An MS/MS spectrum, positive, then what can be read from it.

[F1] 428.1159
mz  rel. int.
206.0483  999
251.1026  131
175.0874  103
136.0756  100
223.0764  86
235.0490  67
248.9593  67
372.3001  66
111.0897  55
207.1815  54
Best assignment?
Tentative composition C16H23NNaO11+. Another ion of the same compound would help confirm this. RT = 1.8 min

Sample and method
Sample origin: Homo sapiens
MS platform: Q Exactive
Sample metadata: method: C18 RP-UHPLC, positive mode, Q Exactive; material: urine
Dataset: IIN - Seed Urine Data
Repository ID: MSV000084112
